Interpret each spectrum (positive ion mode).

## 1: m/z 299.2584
95.0862:13 "C7H11+",
121.1015:16 "C9H13+ loss of C9H22O3",
123.1183:10,
135.1140:9,
151.1509:10,
219.2102:26 "C16H27+ loss of C2H8O3",
237.2202:58 "C16H29O+ loss of C2H6O2",
239.2228:11,
256.2406:14,
271.2269:97 "C16H31O3+ loss of C2H4",
272.2375:14,
283.2610:100,
285.2427:24 "C17H33O3+ loss of CH2",
299.2571:28 "precursor"
Call: Ion formula C18H35O3+; adduct and structure open. Elutes at 435 s.

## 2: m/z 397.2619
99.0788:3,
107.0707:100 "C4H11O3+",
108.0782:3,
133.1035:5 "C7H17S+",
159.1185:4,
179.1858:3,
187.0300:19,
189.0280:3,
217.1268:3,
317.3072:12 "C19H41O3+ loss of SO3",
395.1997:4,
395.2531:5,
395.3661:23,
397.2674:10
Call: Tentative composition C19H41O6S+. This scan alone may not settle the call. Elutes at 431 s.
Candidates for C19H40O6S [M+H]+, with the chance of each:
- CCCCCCCCCCCC(CCS(=O)(=O)O)COCCOCCO: 0.27
- other: 0.73

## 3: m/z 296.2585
97.0651:18 "C6H9O+ loss of C12H25NO",
97.0996:10,
109.1043:14,
121.1039:12,
139.1079:10,
143.1057:12 "C8H15O2+ loss of C10H19N",
181.1593:26 "C12H21O+ loss of C6H13NO",
185.1519:12 "C11H21O2+ loss of C7H13N",
219.2101:31 "C16H27+ loss of C2H7NO2",
237.2216:97 "C16H29O+ loss of C2H5NO",
238.2211:12,
255.2315:100 "C16H31O2+ loss of C2H3N",
256.2335:17,
263.2342:22
Call: Tentative composition C18H34NO2+. This scan alone may not settle the call. Elutes at 433 s.

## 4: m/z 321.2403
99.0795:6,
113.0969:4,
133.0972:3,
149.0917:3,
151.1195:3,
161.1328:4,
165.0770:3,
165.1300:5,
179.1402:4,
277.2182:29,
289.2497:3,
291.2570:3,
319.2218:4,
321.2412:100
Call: Ion formula C18H34NaO3+; adduct and structure open. Another ion of the same compound would help confirm this. Elutes at 438 s.

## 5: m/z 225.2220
81.0686:10 "C6H9+ loss of C9H20O",
95.0852:100 "C7H11+ loss of C8H18O",
97.0990:12,
109.0998:69 "C8H13+ loss of C7H16O",
111.0767:14,
111.1160:12 "C8H15+ loss of C7H14O",
123.1197:51,
125.1300:11,
137.1325:32 "C10H17+ loss of C5H12O",
195.1770:19,
207.2115:27 "C15H27+ loss of H2O",
208.2182:12,
209.1595:10,
225.2216:61 "precursor"
Call: Ion formula C15H29O+; adduct and structure open. This scan alone may not settle the call. Elutes at 437 s.

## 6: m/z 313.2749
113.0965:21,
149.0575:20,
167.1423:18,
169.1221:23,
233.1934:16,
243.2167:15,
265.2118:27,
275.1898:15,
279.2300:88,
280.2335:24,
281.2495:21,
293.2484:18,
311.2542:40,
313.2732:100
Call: Tentative composition C19H37O3+. This scan alone may not settle the call. Elutes at 437 s.

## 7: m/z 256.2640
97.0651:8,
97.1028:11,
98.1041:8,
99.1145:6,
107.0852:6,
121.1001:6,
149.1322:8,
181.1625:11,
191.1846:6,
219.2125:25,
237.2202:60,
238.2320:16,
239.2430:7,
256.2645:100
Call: Tentative composition C16H34NO+. This scan alone may not settle the call. Much of the strong signal is not assigned to this ion. Elutes at 429 s.

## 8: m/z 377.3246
89.0579:13,
95.0841:6 "C7H11+",
111.1211:6,
114.1354:5,
127.1534:4,
133.0870:28,
177.1111:14,
183.2104:5 "C13H27+ loss of C8H18O5",
195.1240:71 "C8H19O5+ loss of C13H26",
196.1317:10,
228.2363:4,
348.3026:5,
359.2993:4,
377.3270:100 "precursor"
Call: Likely formula C21H44O5 ([M+H]+, ion C21H45O5+). This scan alone may not settle the call. Elutes at 426 s.
Candidates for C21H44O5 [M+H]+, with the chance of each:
- 2-[2-[2-(2-tridecoxyethoxy)ethoxy]ethoxy]ethanol, CCCCCCCCCCCCCOCCOCCOCCOCCO: 0.30
- 2-[2-[2-(2-tridecan-6-yloxyethoxy)ethoxy]ethoxy]ethanol, CCCCCCCC(CCCCC)OCCOCCOCCOCCO: 0.07
- 2-[2-[2-(2-tridecan-7-yloxyethoxy)ethoxy]ethoxy]ethanol, CCCCCCC(CCCCCC)OCCOCCOCCOCCO: 0.05
- 1-[2-[2-[2-(2-hexoxyethoxy)ethoxy]ethoxy]ethoxy]heptane, CCCCCCCOCCOCCOCCOCCOCCCCCC: 0.05
- 2-[2-[2-(2-tridecan-5-yloxyethoxy)ethoxy]ethoxy]ethanol, CCCCCCCCC(CCCC)OCCOCCOCCOCCO: 0.04
- other: 0.49

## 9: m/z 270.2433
89.0594:4,
95.0851:5 "C7H11+ loss of C9H21NO2",
103.0755:4,
109.1034:2,
123.1180:3,
211.2058:47 "C14H27O+ loss of C2H5NO",
212.2088:8,
229.2168:100 "C14H29O2+ loss of C2H3N",
230.2192:12,
247.2251:22
Call: Tentative composition C16H32NO2+. Elutes at 421 s.

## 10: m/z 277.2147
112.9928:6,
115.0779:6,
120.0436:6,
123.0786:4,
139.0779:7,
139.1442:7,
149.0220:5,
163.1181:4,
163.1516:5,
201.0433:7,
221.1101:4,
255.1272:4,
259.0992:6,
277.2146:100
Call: Tentative composition C18H29O2+. This scan alone may not settle the call. Elutes at 432 s.

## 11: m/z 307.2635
95.0842:25 "C7H11+",
109.1013:22 "C8H13+ loss of C12H22O2",
123.1178:20 "C9H15+ loss of C11H20O2",
151.1498:11,
159.1198:8,
177.1240:8,
191.1458:7,
223.1692:6 "C14H23O2+ loss of C6H12",
225.1895:7,
243.2123:19 "C18H27+ loss of C2H8O2",
261.2216:44 "C18H29O+ loss of C2H6O",
262.2269:9,
277.2103:9,
307.2653:100 "precursor"
Call: A weak lead: FA 18:3 ethyl ester, C20H34O2, [M+H]+. Elutes at 428 s.

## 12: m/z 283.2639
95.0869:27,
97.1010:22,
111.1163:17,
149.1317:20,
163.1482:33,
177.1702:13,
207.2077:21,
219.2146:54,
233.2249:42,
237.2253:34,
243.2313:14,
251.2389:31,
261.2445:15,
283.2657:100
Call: Precursor loses CH4O to 251.2389. Low-mass fragments fit 111.1163 C8H15+, 97.1010 C7H13+. Elutes at 430 s.

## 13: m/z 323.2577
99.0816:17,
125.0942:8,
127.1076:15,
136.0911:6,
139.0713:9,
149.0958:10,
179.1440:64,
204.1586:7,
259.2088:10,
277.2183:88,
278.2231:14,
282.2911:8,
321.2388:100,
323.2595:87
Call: Tentative composition C20H35O3+. This scan alone may not settle the call. Elutes at 437 s.

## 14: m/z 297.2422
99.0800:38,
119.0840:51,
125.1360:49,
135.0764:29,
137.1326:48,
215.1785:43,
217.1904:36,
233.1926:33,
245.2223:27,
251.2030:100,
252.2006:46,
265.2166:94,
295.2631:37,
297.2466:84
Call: Precursor loses CH4O to 265.2166. Low-mass fragments fit 137.1326 C10H17+. Elutes at 419 s.

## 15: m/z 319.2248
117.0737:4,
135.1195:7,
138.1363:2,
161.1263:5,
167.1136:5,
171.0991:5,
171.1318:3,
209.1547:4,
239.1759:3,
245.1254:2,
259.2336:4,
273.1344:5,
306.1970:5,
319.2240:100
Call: Tentative composition C20H31O3+. This scan alone may not settle the call. Elutes at 420 s.

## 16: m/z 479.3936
89.0619:24,
117.0919:10 "C6H13O2+",
133.0846:54,
134.0907:8,
142.1645:8,
177.1108:19,
197.2258:19 "C14H29+",
239.1505:8 "C10H23O6+",
241.2651:9,
283.1740:30 "C12H27O7+ loss of C14H28",
284.1777:17,
285.2827:13,
329.3067:10 "C20H41O3+ loss of C6H14O4",
479.3972:100 "precursor"
Call: Tentative composition C26H55O7+. Elutes at 444 s.
Candidates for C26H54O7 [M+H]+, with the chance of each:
- 3,6,9,12,15,18-Hexaoxadotriacontan-1-ol, CCCCCCCCCCCCCCOCCOCCOCCOCCOCCOCCO: 0.38
- CCCCCCCCCCCCCCC(O)COCCOCCOCCOCCOCCO: 0.09
- CC(C)(C)OCCCCCCCCCCCCOCCOCCOCCOCCOCCO: 0.06
- CCCCCCCCCCOCCOCCOCCOCCOCCOCCCCCCO: 0.06
- CCCCCCCCOCCOCCOCCOCCOCCOCCOCCCCCC: 0.04
- other: 0.37

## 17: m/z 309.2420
95.0870:7,
99.0808:14 "C6H11O+",
151.1115:6 "C10H15O+ loss of C9H18O2",
173.1342:7,
179.1423:22 "C12H19O+ loss of C7H14O2",
221.1518:8 "C14H21O2+ loss of C5H12O",
241.2001:7,
244.2140:7,
259.2036:9 "C18H27O+ loss of CH6O2",
277.2154:100 "C18H29O2+ loss of CH4O",
278.2208:23,
307.2264:53,
307.2629:18,
309.2418:56 "precursor"
Call: Likely formula C19H32O3 ([M+H]+, ion C19H33O3+). Elutes at 422 s.

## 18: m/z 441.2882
89.0596:6 "C4H9O2+",
107.0697:3,
111.1167:3,
127.1494:3,
133.0852:8 "C6H13O3+",
151.0970:41 "C6H15O4+",
231.0572:3,
300.2970:2,
361.3305:100 "C21H45O4+ loss of SO3",
362.3358:24,
363.3361:8
Call: [M+H]+ of C21H44O7S; a weak lead is 2-[2-(2-pentadecoxyethoxy)ethoxy]ethyl hydrogen sulfate, CCCCCCCCCCCCCCCOCCOCCOCCOS(=O)(=O)O or something close to it. Elutes at 440 s.
Candidates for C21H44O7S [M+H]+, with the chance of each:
- 2-[2-(2-pentadecoxyethoxy)ethoxy]ethyl hydrogen sulfate, CCCCCCCCCCCCCCCOCCOCCOCCOS(=O)(=O)O: 0.62
- other: 0.38

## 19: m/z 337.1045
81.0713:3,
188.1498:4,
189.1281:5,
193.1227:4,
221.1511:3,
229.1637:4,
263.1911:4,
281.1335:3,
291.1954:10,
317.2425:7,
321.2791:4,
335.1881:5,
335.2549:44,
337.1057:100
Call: Tentative composition C18H18NaO5+. Another ion of the same compound would help confirm this. Elutes at 433 s.

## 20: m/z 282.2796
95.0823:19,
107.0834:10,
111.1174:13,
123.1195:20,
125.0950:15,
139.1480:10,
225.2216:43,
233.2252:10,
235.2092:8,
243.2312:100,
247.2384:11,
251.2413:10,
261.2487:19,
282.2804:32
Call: Ion formula C18H36NO+; adduct and structure open. This scan alone may not settle the call. Much of the strong signal is not assigned to this ion. Elutes at 439 s.

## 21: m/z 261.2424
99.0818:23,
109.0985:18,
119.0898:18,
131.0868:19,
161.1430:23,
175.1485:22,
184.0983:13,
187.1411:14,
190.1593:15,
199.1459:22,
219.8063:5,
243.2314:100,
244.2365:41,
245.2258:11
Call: Tentative composition C15H33O3+. Elutes at 442 s.

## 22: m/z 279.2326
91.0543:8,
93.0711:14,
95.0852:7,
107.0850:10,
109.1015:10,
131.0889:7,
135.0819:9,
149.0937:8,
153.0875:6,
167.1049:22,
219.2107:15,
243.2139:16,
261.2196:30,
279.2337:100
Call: Ion formula C18H31O2+; adduct and structure open. This scan alone may not settle the call. Elutes at 435 s.

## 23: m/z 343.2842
93.0705:12 "C7H9+",
95.0846:17 "C7H11+",
97.1005:13 "C7H13+",
118.0850:14,
135.1181:16,
151.1405:12,
233.2290:63,
240.2315:17,
251.2371:100 "C17H31O+ loss of C3H8O3",
252.2385:18,
269.2446:31,
325.2733:65 "C20H37O3+ loss of H2O",
326.2801:22,
343.2868:40 "precursor"
Call: Probably MG 17:1, C20H38O4, as [M+H]+. This scan alone may not settle the call. Elutes at 426 s.

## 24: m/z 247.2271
83.0823:11,
95.0849:11 "C7H11+ loss of C7H20O3",
103.0733:19,
124.0862:45,
137.1354:12,
163.1462:11,
164.0983:16,
209.1892:10,
218.2054:15,
228.7405:10,
229.1497:12,
229.2149:100 "C14H29O2+ loss of H2O",
230.2245:74,
247.2274:28 "precursor"
Call: Likely formula C14H30O3 ([M+H]+, ion C14H31O3+). Elutes at 421 s.
Candidates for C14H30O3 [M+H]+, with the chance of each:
- Hydroxycitronellal diethyl acetal, CCOC(CC(C)CCCC(C)(C)O)OCC: 0.38
- 2,2,9,9-tetramethyldecane-3,5,7-triol, CC(C)(C)CC(O)CC(O)CC(O)C(C)(C)C: 0.04
- 3-(1-hydroxyethyl)dodecane-2,6-diol, CCCCCCC(O)CCC(C(C)O)C(C)O: 0.03
- other: 0.55

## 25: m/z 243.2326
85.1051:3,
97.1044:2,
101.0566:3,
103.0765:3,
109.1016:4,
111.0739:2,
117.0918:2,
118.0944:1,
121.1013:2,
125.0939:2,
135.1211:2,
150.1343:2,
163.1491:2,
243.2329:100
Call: Tentative composition C15H31O2+. Elutes at 435 s.

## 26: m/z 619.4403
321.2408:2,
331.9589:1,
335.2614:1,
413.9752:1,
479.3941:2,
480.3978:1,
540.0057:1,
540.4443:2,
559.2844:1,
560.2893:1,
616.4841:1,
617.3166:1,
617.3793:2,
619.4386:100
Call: Tentative composition C31H64NaO10+. Another ion of the same compound would help confirm this. Elutes at 420 s.

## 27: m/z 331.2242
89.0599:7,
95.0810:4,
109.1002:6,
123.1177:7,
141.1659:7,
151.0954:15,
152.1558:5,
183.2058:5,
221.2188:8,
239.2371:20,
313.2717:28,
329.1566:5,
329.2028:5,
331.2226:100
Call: Tentative composition C19H32NaO3+. Another ion of the same compound would help confirm this. Elutes at 425 s.

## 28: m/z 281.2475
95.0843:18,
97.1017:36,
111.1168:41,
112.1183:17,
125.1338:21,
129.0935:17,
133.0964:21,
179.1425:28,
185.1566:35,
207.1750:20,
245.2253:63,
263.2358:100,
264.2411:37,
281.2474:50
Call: A weak lead: FA 18:2, C18H32O2, [M+H]+. Elutes at 443 s.

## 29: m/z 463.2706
383.3134:100 "C21H44NaO4+ loss of SO3",
384.3157:20,
385.3176:3,
463.2687:18 "precursor"
Call: Likely 2-[2-(2-pentadecoxyethoxy)ethoxy]ethyl hydrogen sulfate, CCCCCCCCCCCCCCCOCCOCCOCCOS(=O)(=O)O or a close isomer (C21H44O7S, [M+Na]+). Elutes at 437 s.
Candidates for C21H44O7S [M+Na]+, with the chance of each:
- 2-[2-(2-pentadecoxyethoxy)ethoxy]ethyl hydrogen sulfate, CCCCCCCCCCCCCCCOCCOCCOCCOS(=O)(=O)O: 0.71
- other: 0.29

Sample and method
Source: Homo sapiens
MS platform: maXis
Study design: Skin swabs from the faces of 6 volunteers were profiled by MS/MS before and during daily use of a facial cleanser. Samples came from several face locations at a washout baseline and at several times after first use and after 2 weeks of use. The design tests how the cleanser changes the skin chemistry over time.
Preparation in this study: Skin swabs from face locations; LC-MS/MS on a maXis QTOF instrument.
Material: facial skin swab
Treatment: Colgate facial cleanser
Time: day 1, 4 hours after first use
Project: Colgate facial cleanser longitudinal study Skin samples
